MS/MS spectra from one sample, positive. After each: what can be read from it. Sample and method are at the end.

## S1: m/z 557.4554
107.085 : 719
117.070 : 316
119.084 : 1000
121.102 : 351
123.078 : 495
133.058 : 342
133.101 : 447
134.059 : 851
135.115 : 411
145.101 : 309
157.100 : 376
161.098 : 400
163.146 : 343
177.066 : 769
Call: Low-mass fragments fit 145.101 C11H13+, 133.101 C10H13+, 121.102 C9H13+, 117.070 C9H9+. Observed at 11.4 min.

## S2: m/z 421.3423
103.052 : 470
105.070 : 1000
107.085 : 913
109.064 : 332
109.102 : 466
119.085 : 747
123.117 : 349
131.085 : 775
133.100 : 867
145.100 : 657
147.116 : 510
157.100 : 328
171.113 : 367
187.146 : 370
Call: Tentative formulas, best first: C25H45N2O3+ (score 0.58, explains 83%). Top candidate: [M+H]+ of C25H44N2O3. If C25H45N2O3+: peaks explained: 187.146 C14H19+, 171.113 C8H15N2O2+, 157.100 C12H13+, 147.116 C11H15+, 145.100 C11H13+, 133.100 C10H13+, 131.085 C10H11+, 123.117 C9H15+, 119.085 C9H11+, 109.064 C7H9O+, 107.085 C8H11+, 105.070 C8H9+. Observed at 11.5 min.

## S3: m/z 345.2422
105.070 : 522 "C8H9+"
107.083 : 219
109.101 : 473 "C8H13+"
117.071 : 252
124.988 : 242
133.100 : 243 "C10H13+"
135.114 : 452
143.085 : 270 "C11H11+"
145.102 : 289
149.059 : 481 "C9H9O2+"
162.066 : 369
191.105 : 1000 "C12H15O2+"
231.174 : 302 "C16H23O+"
243.031 : 242
Call: Ion formula probably C22H33O3+. Observed at 11.1 min.

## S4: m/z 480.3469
104.107 : 1000 "C5H14NO+"
105.069 : 39
107.085 : 80 "C8H11+"
121.098 : 48
124.999 : 174 "C2H6O4P+"
131.046 : 39
139.073 : 41
149.131 : 42 "C11H17+"
155.083 : 61 "C5H16O3P+"
157.096 : 33
166.060 : 48
182.093 : 52 "C6H17NO3P+"
184.072 : 250 "C5H15NO4P+"
187.109 : 42 "C13H15O+"
Call: Likely the lipid LPC O-16:1 (C24H50NO6P, [M+H]+). Observed at 11.1 min.

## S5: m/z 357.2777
105.070 : 696 "C8H9+"
107.086 : 826 "C8H11+"
109.101 : 1000 "C8H13+"
110.090 : 295
119.084 : 688 "C9H11+"
121.061 : 283
121.102 : 270 "C9H13+"
133.063 : 258 "C9H9O+"
137.062 : 400
139.865 : 349
146.103 : 570
159.116 : 548 "C12H15+"
191.141 : 344 "C13H19O+"
230.104 : 292
Call: Ion formula probably C24H37O2+. Observed at 11.1 min.

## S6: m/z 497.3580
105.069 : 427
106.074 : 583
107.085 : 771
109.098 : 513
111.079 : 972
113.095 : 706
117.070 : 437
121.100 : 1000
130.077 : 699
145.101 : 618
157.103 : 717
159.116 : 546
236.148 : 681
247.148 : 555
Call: Low-mass fragments fit 159.116 C12H15+, 145.101 C11H13+, 117.070 C9H9+, 107.085 C8H11+, 105.069 C8H9+. Tentative formulas, best first: C27H49N2O6+ (score 0.34, explains 89%). Observed at 11.1 min.

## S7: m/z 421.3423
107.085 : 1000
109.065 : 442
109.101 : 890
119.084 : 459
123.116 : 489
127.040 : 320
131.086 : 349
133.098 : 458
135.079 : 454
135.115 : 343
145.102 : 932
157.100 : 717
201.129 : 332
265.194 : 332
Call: Tentative formulas, best first: C25H45N2O3+ (score 0.60, explains 83%). Top candidate: [M+H]+ of C25H44N2O3. If C25H45N2O3+: assigned ions: 157.100 C12H13+, 145.102 C11H13+, 135.115 C10H15+, 135.079 C9H11O+, 133.098 C5H13N2O2+, 131.086 C10H11+, 127.040 C6H7O3+, 123.116 C9H15+, 119.084 C9H11+, 109.101 C8H13+, 109.065 C7H9O+, 107.085 C8H11+. Observed at 11.5 min.

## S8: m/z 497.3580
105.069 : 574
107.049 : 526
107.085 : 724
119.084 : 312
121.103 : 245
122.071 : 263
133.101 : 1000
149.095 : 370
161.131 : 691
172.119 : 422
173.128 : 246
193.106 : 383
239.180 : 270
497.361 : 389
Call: Low-mass fragments fit 133.101 C10H13+, 105.069 C8H9+. Tentative formulas, best first: C27H49N2O6+ (score 0.23, explains 76%). Observed at 11.4 min.

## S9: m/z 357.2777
105.069 : 604 "C8H9+"
107.084 : 370 "C8H11+"
109.101 : 247 "C8H13+"
111.115 : 292
119.085 : 1000 "C9H11+"
121.100 : 506 "C9H13+"
131.084 : 246 "C10H11+"
133.100 : 232 "C10H13+"
150.100 : 209
157.096 : 185
171.115 : 249
209.060 : 269
229.154 : 279
231.096 : 234
Call: Ion formula probably C24H37O2+. Observed at 11.1 min.

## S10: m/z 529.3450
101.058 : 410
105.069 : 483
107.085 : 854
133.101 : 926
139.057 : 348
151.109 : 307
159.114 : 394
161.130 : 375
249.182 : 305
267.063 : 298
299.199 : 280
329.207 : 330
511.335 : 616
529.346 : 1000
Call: Neutral losses: H2O to 511.335. Low-mass fragments fit 133.101 C10H13+, 105.069 C8H9+. Observed at 11.0 min.

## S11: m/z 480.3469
103.053 : 63 "C8H7+"
104.106 : 1000 "C5H14NO+"
107.086 : 31
109.065 : 41 "C7H9O+"
109.101 : 98 "C8H13+"
121.063 : 24
121.100 : 65 "C9H13+"
124.999 : 136 "C2H6O4P+"
131.048 : 250 "C9H7O+"
147.116 : 37
163.110 : 25
184.073 : 86 "C5H15NO4P+"
228.146 : 21
241.050 : 27
Call: Likely the lipid LPC O-16:1 (C24H50NO6P, [M+H]+). Observed at 11.1 min.

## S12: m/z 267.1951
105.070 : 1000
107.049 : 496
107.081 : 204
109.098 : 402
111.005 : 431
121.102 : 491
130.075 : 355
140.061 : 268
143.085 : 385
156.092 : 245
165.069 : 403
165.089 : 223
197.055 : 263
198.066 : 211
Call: Ion formula probably C16H27O3+. Another ion of the same compound would help confirm this. Some main peaks are unassigned, so the spectrum may be mixed. Observed at 11.2 min.

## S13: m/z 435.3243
104.105 : 614
105.070 : 902 "C8H9+"
107.085 : 426 "C8H11+"
119.085 : 1000 "C9H11+"
133.101 : 391 "C10H13+"
144.090 : 277
145.100 : 629 "C11H13+"
147.116 : 446 "C11H15+"
159.115 : 350 "C12H15+"
175.145 : 567
199.148 : 620 "C15H19+"
201.089 : 372 "C13H13O2+"
209.135 : 338
240.184 : 294
Call: Ion formula probably C30H43O2+. Observed at 11.3 min.

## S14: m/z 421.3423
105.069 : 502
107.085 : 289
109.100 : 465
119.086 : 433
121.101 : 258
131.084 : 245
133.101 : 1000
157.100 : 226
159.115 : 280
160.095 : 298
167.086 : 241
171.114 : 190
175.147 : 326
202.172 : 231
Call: Low-mass fragments fit 133.101 C10H13+, 121.101 C9H13+, 119.086 C9H11+, 107.085 C8H11+. Tentative formulas, best first: C25H45N2O3+ (score 0.50, explains 78%). Observed at 11.4 min.

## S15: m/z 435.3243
105.070 : 293 "C8H9+"
107.084 : 357 "C8H11+"
109.101 : 324 "C8H13+"
111.079 : 202 "C7H11O+"
119.084 : 583 "C9H11+"
133.100 : 1000 "C10H13+"
139.110 : 210
144.092 : 198
145.099 : 545 "C11H13+"
147.116 : 304 "C11H15+"
157.102 : 306 "C12H13+"
159.115 : 491 "C12H15+"
161.131 : 203 "C12H17+"
198.073 : 236
Call: Ion formula probably C30H43O2+. Observed at 11.3 min.

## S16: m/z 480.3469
103.053 : 154 "C8H7+"
104.106 : 1000 "C5H14NO+"
105.069 : 72 "C8H9+"
111.068 : 42
124.999 : 202 "C2H6O4P+"
131.048 : 355 "C9H7O+"
131.083 : 89
133.100 : 38
135.078 : 79
145.102 : 34
161.130 : 49
163.073 : 63
166.061 : 154 "C5H13NO3P+"
184.073 : 249 "C5H15NO4P+"
Call: Likely the lipid LPC O-16:1 (C24H50NO6P, [M+H]+). Observed at 11.1 min.

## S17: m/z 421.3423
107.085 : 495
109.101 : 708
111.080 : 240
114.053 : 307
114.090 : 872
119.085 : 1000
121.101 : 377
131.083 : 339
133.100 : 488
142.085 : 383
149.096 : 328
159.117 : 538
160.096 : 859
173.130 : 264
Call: Tentative formulas, best first: C25H45N2O3+ (score 0.59, explains 88%). Top candidate: [M+H]+ of C25H44N2O3. If C25H45N2O3+: assigned ions: 173.130 C13H17+, 160.096 C7H14NO3+, 159.117 C12H15+, 149.096 C10H13O+, 142.085 C7H12NO2+, 133.100 C10H13+, 121.101 C9H13+, 119.085 C9H11+, 114.090 C6H12NO+, 114.053 C5H8NO2+, 111.080 C7H11O+, 109.101 C8H13+, 107.085 C8H11+. Observed at 11.4 min.

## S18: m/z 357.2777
105.070 : 1000 "C8H9+"
107.085 : 604 "C8H11+"
109.065 : 245 "C7H9O+"
109.101 : 233 "C8H13+"
111.078 : 354
119.087 : 271
121.100 : 282 "C9H13+"
133.101 : 206 "C10H13+"
135.115 : 180 "C10H15+"
142.078 : 300
143.085 : 178 "C11H11+"
145.099 : 580 "C11H13+"
147.116 : 368 "C11H15+"
155.086 : 209 "C12H11+"
Call: Ion formula probably C24H37O2+. Observed at 11.0 min.

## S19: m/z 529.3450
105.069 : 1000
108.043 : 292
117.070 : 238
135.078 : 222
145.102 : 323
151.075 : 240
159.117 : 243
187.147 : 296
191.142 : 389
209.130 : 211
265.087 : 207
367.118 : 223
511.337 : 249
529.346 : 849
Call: Low-mass fragments fit 159.117 C12H15+, 145.102 C11H13+, 117.070 C9H9+, 105.069 C8H9+. Tentative formulas, best first: C27H49N2O8+ (score 0.27, explains 87%). Observed at 11.2 min.

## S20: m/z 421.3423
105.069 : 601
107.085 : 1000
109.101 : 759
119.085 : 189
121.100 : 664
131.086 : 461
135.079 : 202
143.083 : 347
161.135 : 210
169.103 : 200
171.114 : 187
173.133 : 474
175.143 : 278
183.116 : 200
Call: Low-mass fragments fit 131.086 C10H11+, 109.101 C8H13+. Tentative formulas, best first: C25H45N2O3+ (score 0.48, explains 75%). Observed at 11.5 min.

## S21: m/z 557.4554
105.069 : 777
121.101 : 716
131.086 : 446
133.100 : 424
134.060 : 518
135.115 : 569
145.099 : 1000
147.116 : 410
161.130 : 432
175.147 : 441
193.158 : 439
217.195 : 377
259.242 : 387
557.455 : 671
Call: Low-mass fragments fit 131.086 C10H11+, 121.101 C9H13+. Observed at 11.4 min.

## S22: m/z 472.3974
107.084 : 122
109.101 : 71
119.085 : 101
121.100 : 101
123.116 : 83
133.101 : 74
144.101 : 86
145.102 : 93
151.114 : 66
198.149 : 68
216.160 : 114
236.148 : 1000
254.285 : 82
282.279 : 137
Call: Tentative formulas, best first: C27H54NO5+ (score 0.52, explains 81%). If C27H54NO5+: fragment formulas: 282.279 C18H36NO+, 254.285 C17H36N+, 236.148 C10H22NO5+, 216.160 C11H22NO3+, 198.149 C11H20NO2+, 145.102 C11H13+, 133.101 C10H13+, 123.116 C9H15+, 121.100 C9H13+, 119.085 C9H11+, 109.101 C8H13+, 107.084 C8H11+. Observed at 11.5 min.

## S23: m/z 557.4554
105.067 : 484
107.085 : 723 "C8H11+"
109.101 : 1000 "C8H13+"
119.086 : 834 "C9H11+"
121.100 : 457 "C9H13+"
125.096 : 505 "C8H13O+"
131.086 : 491 "C10H11+"
147.117 : 744 "C11H15+"
159.115 : 466
187.148 : 449 "C14H19+"
189.163 : 472 "C14H21+"
211.145 : 376
299.272 : 375 "C22H35+"
557.455 : 530 "C36H61O4+ (precursor)"
Call: Ion formula probably C36H61O4+. Observed at 11.4 min.

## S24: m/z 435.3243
105.070 : 964 "C8H9+"
107.085 : 832 "C8H11+"
113.095 : 315 "C7H13O+"
119.084 : 832 "C9H11+"
121.100 : 418 "C9H13+"
143.084 : 375 "C11H11+"
145.098 : 1000
147.114 : 586
159.118 : 492
161.130 : 708
171.117 : 510 "C13H15+"
187.147 : 442 "C14H19+"
199.150 : 414
245.156 : 385
Call: Ion formula probably C30H43O2+. Observed at 11.3 min.

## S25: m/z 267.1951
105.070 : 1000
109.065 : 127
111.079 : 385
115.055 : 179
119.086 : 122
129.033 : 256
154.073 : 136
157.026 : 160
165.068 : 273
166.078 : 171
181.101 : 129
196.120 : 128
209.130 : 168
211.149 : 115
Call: Ion formula probably C16H27O3+. A better scan would help confirm this. Observed at 11.5 min.

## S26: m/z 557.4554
105.069 : 1000 "C8H9+"
107.085 : 470 "C8H11+"
109.101 : 741 "C8H13+"
113.058 : 431 "C6H9O2+"
121.100 : 445 "C9H13+"
129.071 : 507 "C10H9+"
131.086 : 561 "C10H11+"
133.100 : 675 "C10H13+"
137.131 : 519 "C10H17+"
147.116 : 529 "C11H15+"
161.130 : 833
199.148 : 428 "C15H19+"
279.231 : 592 "C18H31O2+"
557.456 : 405 "C36H61O4+ (precursor)"
Call: Ion formula probably C36H61O4+. Observed at 11.3 min.

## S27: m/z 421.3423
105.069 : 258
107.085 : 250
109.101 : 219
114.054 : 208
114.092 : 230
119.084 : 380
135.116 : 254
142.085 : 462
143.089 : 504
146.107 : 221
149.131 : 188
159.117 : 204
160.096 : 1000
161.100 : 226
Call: Low-mass fragments fit 159.117 C12H15+, 109.101 C8H13+, 107.085 C8H11+, 105.069 C8H9+. Observed at 11.4 min.

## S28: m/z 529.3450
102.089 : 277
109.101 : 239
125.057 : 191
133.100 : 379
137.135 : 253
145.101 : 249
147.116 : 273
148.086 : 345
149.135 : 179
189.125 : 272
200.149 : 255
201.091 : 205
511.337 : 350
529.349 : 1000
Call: Low-mass fragments fit 147.116 C11H15+, 145.101 C11H13+, 109.101 C8H13+. Observed at 11.0 min.

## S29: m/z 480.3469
103.053 : 129 "C8H7+"
104.106 : 1000 "C5H14NO+"
107.085 : 68 "C8H11+"
109.103 : 66
111.045 : 75 "C6H7O2+"
119.086 : 103 "C9H11+"
125.000 : 323 "C2H6O4P+"
131.049 : 733 "C9H7O+"
135.079 : 75 "C9H11O+"
163.075 : 119 "C10H11O2+"
166.063 : 172 "C5H13NO3P+"
184.072 : 451 "C5H15NO4P+"
201.163 : 70 "C15H21+"
213.159 : 66
Call: A weak lead: LPC O-16:1, C24H50NO6P, [M+H]+. Observed at 11.1 min.

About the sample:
Source: Oldenlandia diffusa
Mass spectrometer: 6545 Q-TOF LC/MS
Preparation in this study: 50% ethanol extract; LC-Q-TOF (Agilent 6545), positive ion mode, data-dependent acquisition.
Sample: material: herbal medicine (traditional Chinese medicine) extract; extract: 50% ethanol
Dataset: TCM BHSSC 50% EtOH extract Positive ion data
Tags: TCM, 50% EtOH extract
